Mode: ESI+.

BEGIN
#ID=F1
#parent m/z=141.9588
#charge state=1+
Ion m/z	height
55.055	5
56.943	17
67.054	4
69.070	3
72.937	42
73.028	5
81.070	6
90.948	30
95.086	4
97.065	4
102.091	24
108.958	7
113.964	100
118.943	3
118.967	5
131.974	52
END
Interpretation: Likely inorganic or metal-containing ion. Confidence 0.80. RT = 10 s

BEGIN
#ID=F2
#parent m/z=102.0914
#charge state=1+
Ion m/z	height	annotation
55.018	2
55.055	23	C4H7+ (loss of CH5NO)
56.050	16	C3H6N+ (loss of C2H6O)
57.034	11	C3H5O+ (loss of C2H7N)
57.070	8	C4H9+ (loss of CH3NO)
58.065	3	C3H8N+ (loss of C2H4O)
59.049	7	C3H7O+ (loss of C2H5N)
59.061	14
60.045	9	C2H6NO+ (loss of C3H6)
60.081	2
72.044	3	C3H6NO+ (loss of C2H6)
74.060	5	C3H8NO+ (loss of C2H4)
75.044	2
83.049	11
84.044	3
84.081	2
85.028	24
85.065	2
87.068	63
88.071	2
97.008	2
102.091	100	C5H12NO+ precursor
END
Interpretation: Best ion formula, uncertain: C5H12NO+. Confidence 0.80. RT = 10 s

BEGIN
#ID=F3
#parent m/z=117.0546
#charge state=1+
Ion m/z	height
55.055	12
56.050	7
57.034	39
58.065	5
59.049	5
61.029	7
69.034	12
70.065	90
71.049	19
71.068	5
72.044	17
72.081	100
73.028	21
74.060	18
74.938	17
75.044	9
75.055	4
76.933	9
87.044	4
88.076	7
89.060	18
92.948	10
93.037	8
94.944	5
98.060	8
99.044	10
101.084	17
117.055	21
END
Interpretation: Neutral losses: H2O to 99.044, CO to 89.060, CH2O2 to 71.049, C2H4O2 to 57.034. Fragments with one fitting formula: 99.044 C5H7O2+, 89.060 C4H9O2+, 75.044 C3H7O2+, 73.028 C3H5O2+, 72.044 C3H6NO+, 71.049 C4H7O+, 69.034 C4H5O+, 61.029 C2H5O2+, 57.034 C3H5O+, 56.050 C3H6N+, 55.055 C4H7+. RT = 11 s

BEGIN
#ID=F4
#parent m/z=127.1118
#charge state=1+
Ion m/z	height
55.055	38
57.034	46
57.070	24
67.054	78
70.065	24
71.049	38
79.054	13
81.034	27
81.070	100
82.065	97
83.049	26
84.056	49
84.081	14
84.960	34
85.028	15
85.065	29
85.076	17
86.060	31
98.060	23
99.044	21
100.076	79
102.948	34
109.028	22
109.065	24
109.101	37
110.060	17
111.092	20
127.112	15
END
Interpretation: Neutral losses: H2O to 109.101, C3H6 to 85.065, C2H6O to 81.070, C4H8 to 71.049. Fragments with one fitting formula: 111.092 C6H11N2+, 109.101 C8H13+, 85.076 C4H9N2+, 85.065 C5H9O+, 84.081 C5H10N+, 84.056 C3H6N3+, 83.049 C5H7O+, 82.065 C5H8N+, 81.070 C6H9+, 71.049 C4H7O+, 70.065 C4H8N+, 67.054 C5H7+, 57.070 C4H9+, 57.034 C3H5O+, 55.055 C4H7+. RT = 12 s

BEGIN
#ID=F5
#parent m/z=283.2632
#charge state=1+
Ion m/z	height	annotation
57.070	50	C4H9+
69.070	36	C5H9+
71.086	46	C5H11+
81.070	30	C6H9+
83.086	40	C6H11+
85.101	25	C6H13+ (loss of C12H22O2)
95.086	32	C7H11+ (loss of C11H24O2)
97.065	17	C6H9O+ (loss of C12H26O)
97.101	36	C7H13+ (loss of C11H22O2)
109.101	20	C8H13+ (loss of C10H22O2)
121.101	23	C9H13+ (loss of C9H22O2)
135.117	28	C10H15+ (loss of C8H20O2)
139.112	17	C9H15O+ (loss of C9H20O)
149.133	26	C11H17+ (loss of C7H18O2)
163.148	16
208.883	46
213.889	28
218.868	20
226.894	17
231.900	100
232.900	17
236.878	65
241.883	61
247.242	31	C18H31+ (loss of 2 H2O)
253.881	17
259.895	80
264.873	17
265.253	20	C18H33O+ (loss of H2O)
END
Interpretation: Best ion formula, uncertain: C18H35O2+. Confidence 0.76. RT = 14 s

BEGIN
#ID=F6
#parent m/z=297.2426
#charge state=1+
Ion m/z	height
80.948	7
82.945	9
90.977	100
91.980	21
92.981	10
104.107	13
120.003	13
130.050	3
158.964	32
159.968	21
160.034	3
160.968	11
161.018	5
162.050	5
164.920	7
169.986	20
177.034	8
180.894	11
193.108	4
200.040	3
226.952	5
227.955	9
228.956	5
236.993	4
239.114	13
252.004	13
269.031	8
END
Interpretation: Composition C18H33O3+; not identified further. This scan alone may not settle the call. Some main peaks are unassigned, so the spectrum may be mixed. RT = 15 s

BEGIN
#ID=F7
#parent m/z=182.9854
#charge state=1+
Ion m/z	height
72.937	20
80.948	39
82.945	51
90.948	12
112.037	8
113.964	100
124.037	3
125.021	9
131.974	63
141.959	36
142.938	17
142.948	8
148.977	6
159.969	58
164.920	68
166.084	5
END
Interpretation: Likely inorganic or metal-containing ion. Confidence 0.65. RT = 15 s

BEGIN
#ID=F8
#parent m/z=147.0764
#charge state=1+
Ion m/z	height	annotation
60.081	22	C3H10N+ (loss of C2HNO3)
74.024	5	C2H4NO2+ (loss of C3H7NO)
84.044	100	C4H6NO+ (loss of CH5NO2)
84.081	28
85.048	3
87.044	39	C4H7O2+ (loss of CH4N2O)
101.071	7	C4H9N2O+ (loss of CH2O2)
102.055	17	C4H8NO2+ (loss of CH3NO)
130.050	90	C5H8NO3+ (loss of NH3)
130.086	15
131.053	5
147.076	7	C5H11N2O3+ precursor
END
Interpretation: [M+H]+ of C5H10N2O3, probably Glutamine, NC(=O)CCC(N)C(=O)O. Likely class: Carboxylic acids and derivatives. Confidence 0.88. RT = 20 s.
Possible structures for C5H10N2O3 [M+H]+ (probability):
  Glutamine, NC(=O)CCC(N)C(=O)O, p=0.88
  none of these, p=0.12

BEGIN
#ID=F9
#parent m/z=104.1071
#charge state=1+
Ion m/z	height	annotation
56.050	1
58.065	18	C3H8N+ (loss of C2H6O)
59.069	1
60.081	13	C3H10N+ (loss of C2H4O)
61.011	1
104.107	100	C5H14NO+ precursor
END
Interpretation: Tentatively Choline, C[N+](C)(C)CCO or a related isomer (C5H14NO, [M]+). Likely class: Organonitrogen compounds. Confidence 0.62. RT = 23 s.
Possible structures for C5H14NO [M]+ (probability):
  Choline, C[N+](C)(C)CCO, p=0.46
  none of these, p=0.54

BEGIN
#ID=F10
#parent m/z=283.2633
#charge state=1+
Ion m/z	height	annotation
55.055	20	C4H7+
57.070	56	C4H9+
62.982	19
69.070	42	C5H9+
71.086	53	C5H11+
72.081	34
80.948	48
81.070	33	C6H9+
83.086	43	C6H11+
85.101	32	C6H13+ (loss of C12H22O2)
95.086	34	C7H11+ (loss of C11H24O2)
97.101	40	C7H13+ (loss of C11H22O2)
107.086	20	C8H11+ (loss of C10H24O2)
109.101	24	C8H13+ (loss of C10H22O2)
111.117	17	C8H15+ (loss of C10H20O2)
118.086	69
121.101	28	C9H13+ (loss of C9H22O2)
132.987	19
135.117	37	C10H15+ (loss of C8H20O2)
139.112	19	C9H15O+ (loss of C9H20O)
140.068	21
149.133	28	C11H17+ (loss of C7H18O2)
163.148	18
164.920	100
164.930	21
166.084	37
247.242	34	C18H31+ (loss of 2 H2O)
265.253	23	C18H33O+ (loss of H2O)
END
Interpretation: Composition C18H35O2+; not identified further. Likely class: Fatty Acyls. Confidence 1.00. RT = 23 s

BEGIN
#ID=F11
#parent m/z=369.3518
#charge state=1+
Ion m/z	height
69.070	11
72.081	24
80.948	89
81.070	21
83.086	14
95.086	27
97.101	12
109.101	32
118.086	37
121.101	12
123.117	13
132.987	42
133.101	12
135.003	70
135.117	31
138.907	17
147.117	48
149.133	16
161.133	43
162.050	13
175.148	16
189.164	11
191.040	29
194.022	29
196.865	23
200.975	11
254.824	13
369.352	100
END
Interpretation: Best ion formula, uncertain: C27H45+. RT = 24 s

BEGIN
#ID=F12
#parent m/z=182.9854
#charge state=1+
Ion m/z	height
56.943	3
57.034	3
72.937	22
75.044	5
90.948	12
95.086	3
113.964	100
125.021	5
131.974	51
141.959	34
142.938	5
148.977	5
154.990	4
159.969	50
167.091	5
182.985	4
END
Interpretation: Likely inorganic or metal-containing ion. Confidence 0.80. RT = 25 s

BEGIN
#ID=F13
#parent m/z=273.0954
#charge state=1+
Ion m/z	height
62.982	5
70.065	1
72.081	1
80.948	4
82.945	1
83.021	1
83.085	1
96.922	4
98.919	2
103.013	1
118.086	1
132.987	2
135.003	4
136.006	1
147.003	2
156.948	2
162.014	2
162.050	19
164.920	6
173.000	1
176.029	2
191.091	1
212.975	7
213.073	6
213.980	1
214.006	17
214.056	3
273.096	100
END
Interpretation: Neutral losses: C2H4O2 to 213.073. Fragments with one fitting formula: 118.086 C5H12NO2+, 72.081 C4H10N+. RT = 25 s

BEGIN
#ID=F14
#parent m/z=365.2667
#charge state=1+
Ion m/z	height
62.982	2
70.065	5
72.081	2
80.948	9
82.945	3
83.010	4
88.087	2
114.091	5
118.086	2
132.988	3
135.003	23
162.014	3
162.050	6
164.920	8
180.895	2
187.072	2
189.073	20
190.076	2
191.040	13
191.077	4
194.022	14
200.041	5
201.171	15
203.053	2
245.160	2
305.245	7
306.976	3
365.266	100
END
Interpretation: Neutral losses: C2H4O2 to 305.245. Fragments with one fitting formula: 118.086 C5H12NO2+, 114.091 C6H12NO+, 88.087 C3H10N3+, 72.081 C4H10N+, 70.065 C4H8N+. RT = 26 s

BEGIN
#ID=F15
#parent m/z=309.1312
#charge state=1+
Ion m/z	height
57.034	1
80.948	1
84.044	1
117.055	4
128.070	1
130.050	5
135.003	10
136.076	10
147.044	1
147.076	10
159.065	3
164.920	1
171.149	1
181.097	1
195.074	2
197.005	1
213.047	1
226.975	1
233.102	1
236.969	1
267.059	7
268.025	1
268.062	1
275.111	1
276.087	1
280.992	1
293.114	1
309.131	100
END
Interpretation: Fragments with one fitting formula: 171.149 C9H19N2O+, 159.065 C7H11O4+, 147.076 C5H11N2O3+, 136.076 C8H10NO+, 130.050 C5H8NO3+, 128.070 C6H10NO2+, 117.055 C5H9O3+, 84.044 C4H6NO+, 57.034 C3H5O+. RT = 28 s

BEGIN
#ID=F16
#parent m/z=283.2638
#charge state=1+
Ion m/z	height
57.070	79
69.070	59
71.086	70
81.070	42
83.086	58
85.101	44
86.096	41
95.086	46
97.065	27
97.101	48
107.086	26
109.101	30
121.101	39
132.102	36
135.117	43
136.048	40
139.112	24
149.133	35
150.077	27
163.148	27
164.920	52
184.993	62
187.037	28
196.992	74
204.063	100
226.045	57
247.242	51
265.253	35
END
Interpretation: Neutral losses: H2O to 265.253, 2 H2O to 247.242. Fragments with one fitting formula: 139.112 C9H15O+, 109.101 C8H13+, 97.101 C7H13+, 97.065 C6H9O+, 95.086 C7H11+, 85.101 C6H13+, 83.086 C6H11+, 81.070 C6H9+, 71.086 C5H11+, 69.070 C5H9+, 57.070 C4H9+. RT = 31 s

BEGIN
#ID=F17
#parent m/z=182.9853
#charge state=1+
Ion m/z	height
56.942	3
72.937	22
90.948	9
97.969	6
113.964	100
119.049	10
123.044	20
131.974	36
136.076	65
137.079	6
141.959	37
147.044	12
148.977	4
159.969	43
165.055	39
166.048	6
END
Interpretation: Reads as iron adduct ion (FeC5H7N2O2+). Confidence 0.77. RT = 34 s

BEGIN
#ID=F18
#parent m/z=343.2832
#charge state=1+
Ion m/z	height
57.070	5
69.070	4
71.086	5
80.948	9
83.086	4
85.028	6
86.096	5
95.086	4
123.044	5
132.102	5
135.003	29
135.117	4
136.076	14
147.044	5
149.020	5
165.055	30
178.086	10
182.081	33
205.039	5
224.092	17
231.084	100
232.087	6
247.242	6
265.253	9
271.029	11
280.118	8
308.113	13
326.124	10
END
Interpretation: Best ion formula, uncertain: C20H39O4+. This scan alone may not settle the call. Some main peaks are unassigned, so the spectrum may be mixed. RT = 35 s

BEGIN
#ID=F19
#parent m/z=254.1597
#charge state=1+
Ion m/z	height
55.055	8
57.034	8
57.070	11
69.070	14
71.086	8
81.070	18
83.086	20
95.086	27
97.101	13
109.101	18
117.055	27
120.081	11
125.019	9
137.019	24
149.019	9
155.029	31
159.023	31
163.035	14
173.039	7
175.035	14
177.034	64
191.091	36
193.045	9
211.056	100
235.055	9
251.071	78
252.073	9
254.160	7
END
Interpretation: Fragments with one fitting formula: 71.086 C5H11+, 57.070 C4H9+. RT = 36 s

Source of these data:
Organism: Baboon
Instrument: Q Exactive
Study design: Untargeted LC-MS/MS profiling of baboon blood samples run in positive mode with a pooled QC.
Preparation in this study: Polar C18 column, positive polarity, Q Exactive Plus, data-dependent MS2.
Sample: method: Polar C18, positive polarity, Q Exactive Plus, ddMS2; material: blood
Dataset: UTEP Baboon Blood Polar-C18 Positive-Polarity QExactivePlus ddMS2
